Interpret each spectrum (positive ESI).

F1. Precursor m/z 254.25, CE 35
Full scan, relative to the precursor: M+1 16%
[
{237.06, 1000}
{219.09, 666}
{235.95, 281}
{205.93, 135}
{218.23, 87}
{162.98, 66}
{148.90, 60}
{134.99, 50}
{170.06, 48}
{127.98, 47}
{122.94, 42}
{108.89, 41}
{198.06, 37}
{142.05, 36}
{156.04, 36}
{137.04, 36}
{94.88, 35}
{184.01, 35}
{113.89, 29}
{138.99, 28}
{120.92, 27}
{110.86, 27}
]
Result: Best ion formula, uncertain: C16H32NO+. The call may need more than this one scan. It comes off at 54.4 min.

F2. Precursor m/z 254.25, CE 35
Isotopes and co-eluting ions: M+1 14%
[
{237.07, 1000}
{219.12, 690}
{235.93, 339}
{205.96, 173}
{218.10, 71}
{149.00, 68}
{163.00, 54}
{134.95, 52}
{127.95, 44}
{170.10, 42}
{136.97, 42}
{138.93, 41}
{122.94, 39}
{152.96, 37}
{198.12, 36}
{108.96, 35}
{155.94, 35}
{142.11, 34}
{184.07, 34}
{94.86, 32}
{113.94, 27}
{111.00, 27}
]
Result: Best ion formula, uncertain: C16H32NO+. The call may need more than this one scan. It comes off at 54.4 min.

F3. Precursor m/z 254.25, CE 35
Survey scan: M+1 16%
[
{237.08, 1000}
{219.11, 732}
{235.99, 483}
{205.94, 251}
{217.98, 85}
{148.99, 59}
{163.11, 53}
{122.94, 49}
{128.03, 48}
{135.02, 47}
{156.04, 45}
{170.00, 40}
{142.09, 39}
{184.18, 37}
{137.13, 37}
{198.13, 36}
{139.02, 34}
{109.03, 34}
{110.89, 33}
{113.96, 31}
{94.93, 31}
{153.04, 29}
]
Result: Best ion formula, uncertain: C16H32NO+. The call may need more than this one scan. It comes off at 54.5 min.

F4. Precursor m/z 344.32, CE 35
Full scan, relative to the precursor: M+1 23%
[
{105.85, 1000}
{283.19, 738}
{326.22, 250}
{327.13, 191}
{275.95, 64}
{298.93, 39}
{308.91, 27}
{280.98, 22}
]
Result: Best ion formula, uncertain: C20H42NO3+. The call may need more than this one scan. It comes off at 54.9 min.

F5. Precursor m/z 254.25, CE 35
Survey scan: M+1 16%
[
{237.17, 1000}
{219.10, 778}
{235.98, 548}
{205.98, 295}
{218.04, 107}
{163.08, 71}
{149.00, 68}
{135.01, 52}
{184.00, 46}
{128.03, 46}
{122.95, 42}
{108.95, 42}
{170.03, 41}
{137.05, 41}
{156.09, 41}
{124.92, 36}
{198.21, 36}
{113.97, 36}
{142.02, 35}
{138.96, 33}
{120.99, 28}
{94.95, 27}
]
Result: Best ion formula, uncertain: C16H32NO+. The call may need more than this one scan. It comes off at 55.2 min.

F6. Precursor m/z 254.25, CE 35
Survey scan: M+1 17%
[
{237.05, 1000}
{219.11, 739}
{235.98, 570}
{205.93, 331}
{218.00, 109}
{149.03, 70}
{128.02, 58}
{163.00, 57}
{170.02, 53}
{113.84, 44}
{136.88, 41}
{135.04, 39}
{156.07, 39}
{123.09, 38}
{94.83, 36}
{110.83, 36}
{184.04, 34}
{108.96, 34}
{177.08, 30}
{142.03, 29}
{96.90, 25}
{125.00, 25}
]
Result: Best ion formula, uncertain: C16H32NO+. The call may need more than this one scan. It comes off at 55.3 min.

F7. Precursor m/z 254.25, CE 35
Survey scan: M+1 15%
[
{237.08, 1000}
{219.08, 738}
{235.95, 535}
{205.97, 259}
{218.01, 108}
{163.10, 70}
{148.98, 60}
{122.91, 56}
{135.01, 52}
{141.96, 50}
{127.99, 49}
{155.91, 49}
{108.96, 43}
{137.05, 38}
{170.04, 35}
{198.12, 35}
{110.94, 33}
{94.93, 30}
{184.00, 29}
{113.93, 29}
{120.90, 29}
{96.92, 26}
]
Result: Best ion formula, uncertain: C16H32NO+. The call may need more than this one scan. It comes off at 55.3 min.

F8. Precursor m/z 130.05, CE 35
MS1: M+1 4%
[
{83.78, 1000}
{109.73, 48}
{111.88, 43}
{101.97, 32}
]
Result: Best ion formula, uncertain: C5H8NO3+. The call may need more than this one scan. It comes off at 55.6 min.

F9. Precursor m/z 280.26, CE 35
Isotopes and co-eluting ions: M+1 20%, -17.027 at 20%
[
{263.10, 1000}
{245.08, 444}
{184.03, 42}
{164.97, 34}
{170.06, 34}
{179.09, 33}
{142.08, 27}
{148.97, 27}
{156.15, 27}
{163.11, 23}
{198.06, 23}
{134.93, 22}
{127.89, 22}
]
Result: Best ion formula, uncertain: C18H34NO+. The call may need more than this one scan. It comes off at 56.8 min.

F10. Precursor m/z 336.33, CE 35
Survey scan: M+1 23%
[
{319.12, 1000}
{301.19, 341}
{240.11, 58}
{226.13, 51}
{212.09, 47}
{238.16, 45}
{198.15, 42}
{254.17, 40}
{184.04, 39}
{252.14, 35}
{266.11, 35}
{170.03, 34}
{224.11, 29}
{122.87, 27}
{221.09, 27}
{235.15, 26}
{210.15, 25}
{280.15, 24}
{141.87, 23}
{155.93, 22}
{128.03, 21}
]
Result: Best ion formula, uncertain: C22H42NO+. The call may need more than this one scan. It comes off at 57.2 min.

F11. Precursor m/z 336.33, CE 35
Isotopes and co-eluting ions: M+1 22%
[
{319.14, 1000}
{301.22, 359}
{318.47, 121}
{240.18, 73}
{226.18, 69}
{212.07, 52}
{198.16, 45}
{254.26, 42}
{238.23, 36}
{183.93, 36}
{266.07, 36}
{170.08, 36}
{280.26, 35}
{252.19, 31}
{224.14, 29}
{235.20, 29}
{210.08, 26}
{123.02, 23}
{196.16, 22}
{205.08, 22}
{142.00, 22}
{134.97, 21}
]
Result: Best ion formula, uncertain: C22H42NO+. The call may need more than this one scan. It comes off at 57.2 min.

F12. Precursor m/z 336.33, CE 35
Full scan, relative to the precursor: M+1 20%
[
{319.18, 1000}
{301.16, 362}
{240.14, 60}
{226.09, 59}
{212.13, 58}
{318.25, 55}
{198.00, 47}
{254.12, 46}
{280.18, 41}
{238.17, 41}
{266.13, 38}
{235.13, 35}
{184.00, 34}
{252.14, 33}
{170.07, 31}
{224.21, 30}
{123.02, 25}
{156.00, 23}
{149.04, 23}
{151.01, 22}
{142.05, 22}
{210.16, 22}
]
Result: Best ion formula, uncertain: C22H42NO+. The call may need more than this one scan. It comes off at 57.3 min.

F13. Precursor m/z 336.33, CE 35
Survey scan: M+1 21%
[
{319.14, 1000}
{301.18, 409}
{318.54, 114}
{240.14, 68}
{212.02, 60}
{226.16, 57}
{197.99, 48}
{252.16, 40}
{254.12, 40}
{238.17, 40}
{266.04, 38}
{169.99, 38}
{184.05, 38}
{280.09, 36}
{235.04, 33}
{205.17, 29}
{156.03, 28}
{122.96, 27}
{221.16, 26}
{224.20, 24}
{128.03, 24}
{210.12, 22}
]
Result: Best ion formula, uncertain: C22H42NO+. The call may need more than this one scan. It comes off at 57.3 min.

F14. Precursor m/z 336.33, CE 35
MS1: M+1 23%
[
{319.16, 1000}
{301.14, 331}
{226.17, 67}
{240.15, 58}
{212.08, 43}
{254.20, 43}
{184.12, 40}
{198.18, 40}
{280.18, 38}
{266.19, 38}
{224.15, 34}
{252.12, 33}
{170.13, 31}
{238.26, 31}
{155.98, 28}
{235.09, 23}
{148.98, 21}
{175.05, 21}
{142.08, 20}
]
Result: Best ion formula, uncertain: C22H42NO+. The call may need more than this one scan. It comes off at 57.4 min.

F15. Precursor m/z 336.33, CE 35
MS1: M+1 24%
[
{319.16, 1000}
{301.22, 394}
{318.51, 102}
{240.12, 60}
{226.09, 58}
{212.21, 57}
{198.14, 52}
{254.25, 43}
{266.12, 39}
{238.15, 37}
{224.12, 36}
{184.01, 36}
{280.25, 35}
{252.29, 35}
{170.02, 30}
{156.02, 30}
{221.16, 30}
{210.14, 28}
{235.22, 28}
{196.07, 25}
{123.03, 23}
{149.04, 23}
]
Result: Best ion formula, uncertain: C22H42NO+. The call may need more than this one scan. It comes off at 57.4 min.

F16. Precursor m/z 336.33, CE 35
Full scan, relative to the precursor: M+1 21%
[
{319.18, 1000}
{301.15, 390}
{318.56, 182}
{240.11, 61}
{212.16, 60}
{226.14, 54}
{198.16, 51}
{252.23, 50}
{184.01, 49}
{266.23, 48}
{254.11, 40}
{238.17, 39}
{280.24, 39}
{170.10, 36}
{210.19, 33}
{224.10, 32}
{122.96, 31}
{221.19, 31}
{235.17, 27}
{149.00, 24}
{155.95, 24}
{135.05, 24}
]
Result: Best ion formula, uncertain: C22H42NO+. The call may need more than this one scan. It comes off at 57.4 min.

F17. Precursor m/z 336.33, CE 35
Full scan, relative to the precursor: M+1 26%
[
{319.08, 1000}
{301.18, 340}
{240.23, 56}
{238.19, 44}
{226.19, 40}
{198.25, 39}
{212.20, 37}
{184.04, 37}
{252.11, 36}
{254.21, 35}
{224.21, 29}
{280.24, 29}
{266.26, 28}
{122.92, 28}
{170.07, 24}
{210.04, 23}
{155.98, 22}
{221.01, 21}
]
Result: Best ion formula, uncertain: C22H42NO+. The call may need more than this one scan. It comes off at 57.5 min.

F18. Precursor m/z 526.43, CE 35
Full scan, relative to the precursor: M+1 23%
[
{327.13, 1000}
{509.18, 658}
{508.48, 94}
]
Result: Best ion formula, uncertain: C27H60NO8+. The call may need more than this one scan. It comes off at 57.8 min.

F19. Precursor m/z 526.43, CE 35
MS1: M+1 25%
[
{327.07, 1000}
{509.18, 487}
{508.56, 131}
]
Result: Best ion formula, uncertain: C27H60NO8+. The call may need more than this one scan. It comes off at 58.0 min.

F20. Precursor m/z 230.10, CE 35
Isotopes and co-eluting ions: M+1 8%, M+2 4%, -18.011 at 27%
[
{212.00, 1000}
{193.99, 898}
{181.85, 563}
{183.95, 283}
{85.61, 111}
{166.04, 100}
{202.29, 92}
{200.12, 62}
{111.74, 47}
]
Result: Best ion formula, uncertain: C10H16NO5+. The call may need more than this one scan. It comes off at 58.2 min.

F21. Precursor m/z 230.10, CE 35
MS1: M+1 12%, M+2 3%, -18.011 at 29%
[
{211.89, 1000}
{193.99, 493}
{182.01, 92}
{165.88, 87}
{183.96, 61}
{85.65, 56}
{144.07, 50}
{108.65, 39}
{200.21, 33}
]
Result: Best ion formula, uncertain: C10H16NO5+. The call may need more than this one scan. It comes off at 58.3 min.

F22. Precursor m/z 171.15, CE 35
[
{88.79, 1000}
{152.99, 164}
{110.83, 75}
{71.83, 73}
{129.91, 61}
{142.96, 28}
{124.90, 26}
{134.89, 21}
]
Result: Best ion formula, uncertain: C9H19N2O+. The call may need more than this one scan. It comes off at 58.4 min.

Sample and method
Organism listed for the study: Solanum lycopersicum
Mass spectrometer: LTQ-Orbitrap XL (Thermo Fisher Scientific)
Run details: isolate: KTP001; organism: Solanum lycopersicum; tissue: fruit; dev stage: stage 3 fruit
Study: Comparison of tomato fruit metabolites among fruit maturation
